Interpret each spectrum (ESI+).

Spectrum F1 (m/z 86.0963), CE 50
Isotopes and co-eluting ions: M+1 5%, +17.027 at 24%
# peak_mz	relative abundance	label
41.0385	2	C3H5+ (C2H7N lost)
43.0541	1	C3H7+ (C2H5N lost)
44.0494	4	C2H6N+ (C3H6 lost)
69.0698	6	C5H9+ (NH3 lost)
86.0963	100	precursor
Annotation: Ion C5H12N+, likely [M+H]+ of C5H11N; structure open. Estimated probability 0.74. It comes off at 831 s.
Ranked candidates for C5H11N [M+H]+: pentan-2-imine, CCCC(C)=N: 0.14 | 2-methylbutan-1-imine, CCC(C)C=N: 0.03 | not listed: 0.83

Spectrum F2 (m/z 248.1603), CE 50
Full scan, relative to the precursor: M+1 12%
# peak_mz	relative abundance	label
56.0494	8	C3H6N+
74.0600	13	C3H8NO+
84.0806	100	C5H10N+
129.1021	11	C6H13N2O+
130.0861	12	C6H12NO2+
147.1127	8	C6H15N2O2+
Annotation: [M+H]+ of C10H21N3O4; probably Thr-Lys, CC(O)C(N)C(=O)NC(CCCCN)C(=O)O or a near isomer. Estimated probability 0.73. It comes off at 831 s.
Ranked candidates for C10H21N3O4 [M+H]+: Thr-Lys, CC(O)C(N)C(=O)NC(CCCCN)C(=O)O: 0.73 | not listed: 0.27

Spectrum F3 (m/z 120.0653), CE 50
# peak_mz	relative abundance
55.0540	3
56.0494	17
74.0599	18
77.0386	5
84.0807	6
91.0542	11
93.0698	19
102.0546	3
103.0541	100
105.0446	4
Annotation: Ion formula C4H10NO3+; adduct and structure open. The spectrum may be mixed. It comes off at 831 s.

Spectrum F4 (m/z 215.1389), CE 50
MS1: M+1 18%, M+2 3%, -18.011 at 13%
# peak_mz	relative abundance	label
70.0650	100	C4H8N+
72.0808	3
215.1395	3	precursor
Annotation: [M+H]+ of C10H18N2O3; probably H-Pro-Val-OH, CC(C)C(NC(=O)C1CCCN1)C(=O)O or a near isomer. Estimated probability 0.78. It comes off at 832 s.
Ranked candidates for C10H18N2O3 [M+H]+: H-Pro-Val-OH, CC(C)C(NC(=O)C1CCCN1)C(=O)O: 0.78 | not listed: 0.22

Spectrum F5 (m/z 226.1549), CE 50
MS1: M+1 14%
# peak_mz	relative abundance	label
70.0651	56	C4H8N+
77.9347	12
84.0807	19	C5H10N+
125.0708	65	C6H9N2O+
209.1292	100	C11H17N2O2+ (NH3 lost)
226.1537	17	precursor
Annotation: Ion C11H20N3O2+, likely [M+H]+ of C11H19N3O2; structure open. Estimated probability 0.81. It comes off at 832 s.
Ranked candidates for C11H19N3O2 [M+H]+: NCCCCC1NC(=O)C2CCCN2C1=O: 0.30 | not listed: 0.70

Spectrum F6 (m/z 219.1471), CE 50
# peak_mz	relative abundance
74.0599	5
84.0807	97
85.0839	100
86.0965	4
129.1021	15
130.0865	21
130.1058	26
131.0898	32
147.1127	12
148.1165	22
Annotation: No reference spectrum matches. No confident formula. Low-mass fragments fit 130.0865 C6H12NO2+, 129.1021 C6H13N2O+, 84.0807 C5H10N+, 74.0599 C3H8NO+. Commonly read as 84.0807 (lysine or pipecolate immonium), though other structures fit. The spectrum may be mixed. It comes off at 832 s.

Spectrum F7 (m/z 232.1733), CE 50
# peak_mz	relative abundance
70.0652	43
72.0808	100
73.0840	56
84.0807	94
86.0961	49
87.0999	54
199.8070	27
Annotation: [M+H]+ of C11H22N2O3; a weak lead is ValylIsoleucine, CCC(C)C(NC(=O)C(N)C(C)C)C(=O)O or something close to it. What was isolated is the M+1 isotope of that ion. Estimated probability 0.51. It comes off at 832 s.

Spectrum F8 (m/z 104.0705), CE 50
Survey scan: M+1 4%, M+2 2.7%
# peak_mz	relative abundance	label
50.0444	3
53.0494	3
56.0494	100	C3H6N+ (CH4O2 lost)
57.0334	5	C3H5O+ (CH5NO lost)
58.0651	9	C3H8N+ (CH2O2 lost)
61.0106	58
74.0596	3
87.0438	6	C4H7O2+ (NH3 lost)
87.0999	10
104.0708	7	precursor
Annotation: Ion C4H10NO2+, likely [M+H]+ of C4H9NO2; structure open. Estimated probability 0.86. It comes off at 833 s.
Ranked candidates for C4H9NO2 [M+H]+: (3-aminooxetan-3-yl)methanol, NC1(CO)COC1: 0.11 | not listed: 0.89

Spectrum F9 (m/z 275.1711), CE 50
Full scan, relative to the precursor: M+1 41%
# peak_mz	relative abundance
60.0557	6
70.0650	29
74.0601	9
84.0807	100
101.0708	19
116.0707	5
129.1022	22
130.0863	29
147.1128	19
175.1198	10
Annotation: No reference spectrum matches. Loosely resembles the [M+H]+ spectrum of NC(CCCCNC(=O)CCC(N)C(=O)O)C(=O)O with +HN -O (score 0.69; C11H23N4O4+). No confident formula. Low-mass fragments fit 147.1128 C6H15N2O2+, 130.0863 C6H12NO2+, 129.1022 C6H13N2O+, 116.0707 C5H10NO2+, 101.0708 C4H9N2O+, 84.0807 C5H10N+, 74.0601 C3H8NO+, 70.0650 C4H8N+. Commonly read as 84.0807 (lysine or pipecolate immonium), 70.0650 (proline immonium), though other structures fit. It comes off at 834 s.

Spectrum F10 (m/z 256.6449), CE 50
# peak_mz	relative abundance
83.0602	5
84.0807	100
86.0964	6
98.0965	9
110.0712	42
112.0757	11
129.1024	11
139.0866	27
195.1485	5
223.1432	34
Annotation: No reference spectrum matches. No confident formula. It comes off at 834 s.

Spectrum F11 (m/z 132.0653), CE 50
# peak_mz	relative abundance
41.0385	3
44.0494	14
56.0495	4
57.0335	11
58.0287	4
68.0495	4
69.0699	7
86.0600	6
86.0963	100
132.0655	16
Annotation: Ion formula C5H10NO3+; adduct and structure open. Much of the strong signal is not assigned to this ion. The spectrum may be mixed. It comes off at 835 s.

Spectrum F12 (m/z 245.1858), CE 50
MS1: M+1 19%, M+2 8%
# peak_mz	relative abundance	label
61.9035	3
69.0699	7	C5H9+
70.0650	45	C4H8N+
71.0687	4
84.0812	5	C5H10N+
86.0963	100	C5H12N+
120.0800	4	C8H10N+
134.0660	4
234.2131	4
Annotation: [M+H]+ of C12H24N2O3; a weak lead is H-Leu-Ile-OH, CCC(C)C(NC(=O)C(N)CC(C)C)C(=O)O or something close to it. Estimated probability 0.57. It comes off at 835 s.

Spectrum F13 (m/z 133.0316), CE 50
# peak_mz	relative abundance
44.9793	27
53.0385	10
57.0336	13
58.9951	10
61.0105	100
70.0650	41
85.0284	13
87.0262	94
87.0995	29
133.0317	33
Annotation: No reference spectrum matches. No confident formula. Mass differences fit CH2O2 to 87.0262. Low-mass fragments fit 85.0284 C4H5O2+, 57.0336 C3H5O+, 53.0385 C4H5+. The spectrum may be mixed. It comes off at 835 s.

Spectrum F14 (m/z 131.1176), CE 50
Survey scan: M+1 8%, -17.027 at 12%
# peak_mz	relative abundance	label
46.0287	27	CH4NO+ (C5H11N lost)
58.0287	24	C2H4NO+ (C4H11N lost)
69.0697	41	C5H9+ (CH6N2O lost)
70.0651	35	C4H8N+ (C2H7NO lost)
71.0684	58
84.0808	28	C5H10N+ (CH5NO lost)
85.0839	100
86.0964	74	C5H12N+ (CH3NO lost)
103.0544	21
114.0914	27	C6H12NO+ (NH3 lost)
Annotation: Ion formula C6H15N2O+; adduct and structure open. Estimated probability 1.00. It comes off at 835 s.

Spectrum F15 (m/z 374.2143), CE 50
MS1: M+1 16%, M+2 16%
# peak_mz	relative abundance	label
70.0650	100	C4H8N+
81.8993	12
84.0808	13	C5H10N+
112.0872	22	C5H10N3+
169.1084	15	C7H13N4O+
374.2133	17	precursor
Annotation: Ion C14H28N7O5+, likely [M+H]+ of C14H27N7O5; structure open. A better scan would help confirm this. Estimated probability 0.71. It comes off at 835 s.

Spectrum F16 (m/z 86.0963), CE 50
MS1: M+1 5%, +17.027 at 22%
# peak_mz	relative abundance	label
41.0385	3	C3H5+ (C2H7N lost)
43.0541	1	C3H7+ (C2H5N lost)
44.0494	5	C2H6N+ (C3H6 lost)
69.0698	6	C5H9+ (NH3 lost)
86.0963	100	precursor
Annotation: Ion C5H12N+, likely [M+H]+ of C5H11N; structure open. Estimated probability 0.74. It comes off at 836 s.
Ranked candidates for C5H11N [M+H]+: pentan-2-imine, CCCC(C)=N: 0.14 | 2-methylbutan-1-imine, CCC(C)C=N: 0.03 | not listed: 0.83

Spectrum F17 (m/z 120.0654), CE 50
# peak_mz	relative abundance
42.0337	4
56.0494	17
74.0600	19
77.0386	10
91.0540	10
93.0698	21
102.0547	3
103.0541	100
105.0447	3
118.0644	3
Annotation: Ion formula C4H10NO3+; adduct and structure open. The spectrum may be mixed. It comes off at 836 s.

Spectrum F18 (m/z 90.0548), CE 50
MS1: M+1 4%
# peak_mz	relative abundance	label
44.0494	100	C2H6N+ (CH2O2 lost)
90.0551	4	precursor
Annotation: Ion C3H8NO2+, likely [M+H]+ of C3H7NO2; structure open. Estimated probability 0.76. It comes off at 837 s.
Ranked candidates for C3H7NO2 [M+H]+: Alanine, CC(N)C(=O)O: 0.34 | Sarcosine, CNCC(=O)O: 0.04 | beta-Alanine, NCCC(=O)O: 0.04 | not listed: 0.58

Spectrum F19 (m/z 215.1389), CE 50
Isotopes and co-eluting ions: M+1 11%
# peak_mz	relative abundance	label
70.0650	100	C4H8N+
72.0807	3
215.1397	2	precursor
Annotation: [M+H]+ of C10H18N2O3; probably H-Pro-Val-OH, CC(C)C(NC(=O)C1CCCN1)C(=O)O or a near isomer. Estimated probability 0.78. It comes off at 837 s.
Ranked candidates for C10H18N2O3 [M+H]+: H-Pro-Val-OH, CC(C)C(NC(=O)C1CCCN1)C(=O)O: 0.78 | not listed: 0.22

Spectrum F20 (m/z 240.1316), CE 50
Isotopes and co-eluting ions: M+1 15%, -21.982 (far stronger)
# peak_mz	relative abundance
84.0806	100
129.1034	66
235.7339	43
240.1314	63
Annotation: Ion formula C9H19N3NaO3+; adduct and structure open. Another ion of the same compound would help confirm this. It comes off at 837 s.

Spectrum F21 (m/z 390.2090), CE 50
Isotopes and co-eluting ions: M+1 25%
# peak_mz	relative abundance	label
60.0446	30	C2H6NO+
70.0651	100	C4H8N+
84.0809	50	C5H10N+
129.1027	26	C6H13N2O+
175.1203	37
206.9084	21
390.2114	43	precursor
Annotation: Ion C14H28N7O6+, likely [M+H]+ of C14H27N7O6; structure open. Class: Polypeptides. A better scan would help confirm this. Estimated probability 0.80. It comes off at 837 s.

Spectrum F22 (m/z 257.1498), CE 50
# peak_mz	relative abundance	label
70.0651	12	C4H8N+
84.0806	100	C5H10N+
98.0602	12	C5H8NO+
98.0964	32	C6H12N+
110.0707	19
112.0759	10	C6H10NO+
129.1021	14	C6H13N2O+
139.0863	37	C7H11N2O+
195.1493	8	C11H19N2O+ (CH2O3 lost)
223.1442	45
Annotation: Ion formula C12H21N2O4+; adduct and structure open. Class: Carboxylic acids and derivatives. A better scan would help confirm this. Estimated probability 0.95. The spectrum may be mixed. It comes off at 837 s.
Ranked candidates for C12H20N2O4 [M+H]+: CCC(C)C(NC(=O)CN1CCCC1=O)C(=O)O: 0.09 | CC(C)CC(NC(=O)C1CCCN1C=O)C(=O)O (in silico): 0.05 | CCC(C)C(NC(=O)C1CCCN1C=O)C(=O)O (in silico): 0.05 | CC(C)CC(NC(=O)CN1CCCC1=O)C(=O)O: 0.03 | not listed: 0.78

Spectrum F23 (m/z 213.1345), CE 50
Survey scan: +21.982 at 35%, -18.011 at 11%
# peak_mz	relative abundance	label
58.0652	31	C3H8N+
70.0650	90	C4H8N+
72.0810	15	C4H10N+
84.0451	13	C4H6NO+
84.0805	18	C5H10N+
86.0965	25	C5H12N+
110.0711	100	C5H8N3+
112.0866	14	C5H10N3+
139.1238	16	C8H15N2+ (CH2N2O2 lost)
167.1176	13
Annotation: Ion C9H17N4O2+, likely [M+H]+ of C9H16N4O2; structure open. Estimated probability 0.70. It comes off at 838 s.

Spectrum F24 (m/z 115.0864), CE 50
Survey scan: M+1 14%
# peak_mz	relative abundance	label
70.0650	100	C4H8N+ (CH3NO lost)
97.0758	4	C5H9N2+ (H2O lost)
115.0864	12	precursor
Annotation: Ion formula C5H11N2O+; adduct and structure open. Class: Carboxylic acids and derivatives. Estimated probability 1.00. It comes off at 838 s.
Ranked candidates: Ornithine, NCCCC(N)C(=O)O as [M+H-H2O]+: 0.30 | prolinamide, NC(=O)C1CCCN1 as [M+H]+: 0.04 | not listed: 0.66

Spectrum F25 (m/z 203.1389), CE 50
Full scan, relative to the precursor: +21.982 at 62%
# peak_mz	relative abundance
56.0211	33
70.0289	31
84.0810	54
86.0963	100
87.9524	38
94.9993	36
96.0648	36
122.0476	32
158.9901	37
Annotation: Ion formula C9H19N2O3+; adduct and structure open. A better scan would help confirm this. It comes off at 838 s.

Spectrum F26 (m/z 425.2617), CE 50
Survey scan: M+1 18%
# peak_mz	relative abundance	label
60.0556	8
70.0650	100	C4H8N+
95.0604	9	C5H7N2+
110.0711	51	C5H8N3+
112.0872	33	C5H10N3+
156.0764	33	C6H10N3O2+
225.1721	16
271.1773	14
288.2028	23	C12H26N5O3+
425.2651	10	precursor
Annotation: [M+H]+ of C18H32N8O4; a weak lead is CC(C)CC(NC(=O)C(N)CCCN=C(N)N)C(=O)NC(Cc1cnc[nH]1)C(=O)O or something close to it. Estimated probability 0.52. It comes off at 838 s.
Ranked candidates for C18H32N8O4 [M+H]+: CC(C)CC(NC(=O)C(N)CCCN=C(N)N)C(=O)NC(Cc1cnc[nH]1)C(=O)O: 0.13 | CCC(C)C(NC(=O)C(N)CCCN=C(N)N)C(=O)NC(Cc1cnc[nH]1)C(=O)O: 0.06 | not listed: 0.81

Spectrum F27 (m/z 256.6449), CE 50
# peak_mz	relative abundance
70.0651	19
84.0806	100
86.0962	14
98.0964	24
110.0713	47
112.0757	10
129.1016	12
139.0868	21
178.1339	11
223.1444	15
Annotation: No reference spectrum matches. No confident formula. It comes off at 839 s.

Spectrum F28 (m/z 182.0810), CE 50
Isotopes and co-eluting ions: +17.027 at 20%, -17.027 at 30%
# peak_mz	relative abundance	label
44.9920	25
76.0633	23
91.0542	47	C7H7+ benzyl/tropylium
119.0498	34	C8H7O+ (CH5NO2 lost)
123.0440	65	C7H7O2+ (C2H5NO lost)
136.0756	100	C8H10NO+ tyrosine immonium
Annotation: Likely Tyrosine, NC(Cc1ccc(O)cc1)C(=O)O (C9H11NO3, [M+H]+). Estimated probability 0.90. It comes off at 839 s.
Ranked candidates for C9H11NO3 [M+H]+: Tyrosine, NC(Cc1ccc(O)cc1)C(=O)O: 0.90 | not listed: 0.10

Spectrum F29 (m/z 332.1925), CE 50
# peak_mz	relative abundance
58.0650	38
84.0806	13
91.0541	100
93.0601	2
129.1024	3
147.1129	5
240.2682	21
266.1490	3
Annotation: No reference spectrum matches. No confident formula. Low-mass fragments fit 91.0541 C7H7+, 84.0806 C5H10N+, 58.0650 C3H8N+. Commonly read as 91.0541 (benzyl or tropylium), though other structures fit. The spectrum may be mixed. It comes off at 839 s.

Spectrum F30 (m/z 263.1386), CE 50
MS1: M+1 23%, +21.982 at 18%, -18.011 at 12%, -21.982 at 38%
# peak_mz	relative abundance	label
52.0309	3
56.0496	4	C3H6N+
66.0041	3
70.0650	100	C4H8N+
86.0965	5	C5H12N+
93.9841	3
108.8552	4
114.8514	4
184.9328	4
233.8489	4
Annotation: Best ion formula, uncertain: C14H19N2O3+. Estimated probability 0.80. It comes off at 839 s.

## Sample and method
Species: Escherichia coli
Acquired on: Thermo Orbitrap Exploris 240
Treatment: untreated growth control
Strain: clinical isolate
Material: culture supernatant
Time: 4 h
Project: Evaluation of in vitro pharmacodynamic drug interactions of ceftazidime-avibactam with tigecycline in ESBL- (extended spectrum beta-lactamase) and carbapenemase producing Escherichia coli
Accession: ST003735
